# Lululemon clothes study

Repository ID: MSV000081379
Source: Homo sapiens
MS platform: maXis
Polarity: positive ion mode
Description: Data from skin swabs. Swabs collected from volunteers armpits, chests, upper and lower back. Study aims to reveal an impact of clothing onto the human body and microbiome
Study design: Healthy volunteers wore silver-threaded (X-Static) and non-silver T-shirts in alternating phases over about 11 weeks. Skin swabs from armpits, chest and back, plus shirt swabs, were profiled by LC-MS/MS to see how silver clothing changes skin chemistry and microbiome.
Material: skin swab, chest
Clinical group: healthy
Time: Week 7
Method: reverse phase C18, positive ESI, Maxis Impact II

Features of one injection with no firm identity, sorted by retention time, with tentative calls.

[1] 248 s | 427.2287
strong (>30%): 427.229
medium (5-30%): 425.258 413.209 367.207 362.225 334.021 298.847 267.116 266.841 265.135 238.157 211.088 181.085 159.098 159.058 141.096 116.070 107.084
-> The ion is C20H36NaO8+. Another ion of the same compound would help confirm this.

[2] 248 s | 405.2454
strong (>30%): 387.235 [C20H35O7+ loss of H2O] 369.230 [C20H33O6+ loss of 2 H2O] 245.140 [C12H21O5+ loss of C8H16O3] 217.143 [C11H21O4+ loss of C9H16O4] 153.092 [C9H13O2+]
medium (5-30%): 388.036 375.928 343.034 313.207 258.027 247.139 245.175 [C13H25O4+ loss of C7H12O4] 227.126 [C12H19O4+ loss of C8H18O4] 189.113 [C9H17O4+] 181.115 125.094 99.047 97.103 [C7H13+]
-> Best ion formula, uncertain: C20H37O8+.

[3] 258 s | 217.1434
strong (>30%): 217.143 [C11H21O4+ precursor] 97.101 [C7H13+ loss of C4H8O4]
medium (5-30%): 205.993 199.168 199.132 [C11H19O3+ loss of H2O] 189.112 [C9H17O4+ loss of C2H4] 173.083 [C8H13O4+ loss of C3H8] 172.138 171.140 [C10H19O2+ loss of CH2O2] 153.088 143.109 135.079 [C9H11O+ loss of C2H10O3] 126.101 125.112 125.092 108.092 107.093 98.106
-> [M+H]+ of C11H20O4; best candidate, uncertain: azelaic acid monoethyl ester, CCOC(=O)CCCCCCCC(=O)O.
Candidates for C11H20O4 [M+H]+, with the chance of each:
- 54% azelaic acid monoethyl ester, CCOC(=O)CCCCCCCC(=O)O
- 46% none of these

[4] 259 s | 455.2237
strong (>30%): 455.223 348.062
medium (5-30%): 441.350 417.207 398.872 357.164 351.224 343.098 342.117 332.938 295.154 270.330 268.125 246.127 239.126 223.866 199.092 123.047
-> Best ion formula, uncertain: C21H36NaO9+. Another ion of the same compound would help confirm this.

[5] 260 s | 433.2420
strong (>30%): 415.235 [C21H35O8+ loss of H2O] 245.139 [C12H21O5+ loss of C9H16O4] 227.128 [C12H19O4+]
medium (5-30%): 417.126 416.238 398.215 397.225 [C21H33O7+ loss of 2 H2O] 389.919 230.152 228.131 227.161 190.124 189.112 [C9H17O4+] 172.105 171.100 [C9H15O3+] 135.081 [C9H11O+] 125.095 [C8H13O+] 97.101 [C7H13+]
-> Best ion formula, uncertain: C21H37O9+.

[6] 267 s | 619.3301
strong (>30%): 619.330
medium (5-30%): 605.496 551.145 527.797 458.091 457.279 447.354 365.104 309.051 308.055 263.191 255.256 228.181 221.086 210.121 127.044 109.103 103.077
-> Best ion formula, uncertain: C28H52NaO13+. Another ion of the same compound would help confirm this.

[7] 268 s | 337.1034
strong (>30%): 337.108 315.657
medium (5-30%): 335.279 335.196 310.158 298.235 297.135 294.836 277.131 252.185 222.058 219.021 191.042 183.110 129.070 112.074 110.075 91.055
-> Best ion formula, uncertain: C18H18NaO5+. Another ion of the same compound would help confirm this. Some main peaks are unassigned, so the spectrum may be mixed.

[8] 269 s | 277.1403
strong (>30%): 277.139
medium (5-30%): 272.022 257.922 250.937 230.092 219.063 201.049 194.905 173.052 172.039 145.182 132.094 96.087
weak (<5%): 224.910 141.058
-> Best ion formula, uncertain: C14H22NaO4+. Another ion of the same compound would help confirm this.

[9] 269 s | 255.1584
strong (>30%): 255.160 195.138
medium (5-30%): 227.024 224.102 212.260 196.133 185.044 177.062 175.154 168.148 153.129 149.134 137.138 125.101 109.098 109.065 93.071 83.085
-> Best ion formula, uncertain: C14H23O4+. A better scan would help confirm this.

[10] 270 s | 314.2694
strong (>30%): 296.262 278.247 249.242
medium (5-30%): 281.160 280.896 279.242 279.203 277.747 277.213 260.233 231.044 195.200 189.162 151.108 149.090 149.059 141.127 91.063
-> The ion is C18H36NO3+.

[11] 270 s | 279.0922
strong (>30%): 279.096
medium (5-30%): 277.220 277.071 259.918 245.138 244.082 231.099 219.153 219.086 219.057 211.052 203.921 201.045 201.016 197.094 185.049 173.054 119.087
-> The ion is C18H16OP+. A better scan would help confirm this. Some main peaks are unassigned, so the spectrum may be mixed.

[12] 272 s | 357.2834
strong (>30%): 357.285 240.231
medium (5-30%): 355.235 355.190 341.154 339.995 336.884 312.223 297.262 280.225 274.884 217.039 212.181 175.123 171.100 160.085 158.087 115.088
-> Best ion formula, uncertain: C18H37N4O3+. A better scan would help confirm this.

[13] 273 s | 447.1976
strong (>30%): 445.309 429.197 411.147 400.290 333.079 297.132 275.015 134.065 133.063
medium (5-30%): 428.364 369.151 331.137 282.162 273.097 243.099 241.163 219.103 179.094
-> Best ion formula, uncertain: C24H31O8+. A better scan would help confirm this. Some main peaks are unassigned, so the spectrum may be mixed.

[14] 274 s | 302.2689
strong (>30%): 302.268 [C17H36NO3+ precursor] 284.260 [C17H34NO2+ loss of H2O] 266.247 [C17H32NO+ loss of 2 H2O]
medium (5-30%): 285.260 267.252 265.986 264.231 248.233 246.222 237.229 236.238 [C16H30N+ loss of CH6O3] 236.182 219.071 183.176 [C12H23O+ loss of C5H13NO2] 137.126 113.061 [C6H9O2+ loss of C11H27NO] 86.054 81.070 [C6H9+]
-> Tentatively the lipid SPB 17:1;O3 (C17H35NO3, [M+H]+).

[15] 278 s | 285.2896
strong (>30%): 285.290 [C17H37N2O+ precursor] 240.232 [C15H30NO+ loss of C2H7N]
medium (5-30%): 241.235
weak (<5%): 183.173 [C12H23O+ loss of C5H14N2] 123.111 95.083 86.094
-> Likely formula C17H36N2O ([M+H]+, ion C17H37N2O+). A better scan would help confirm this.
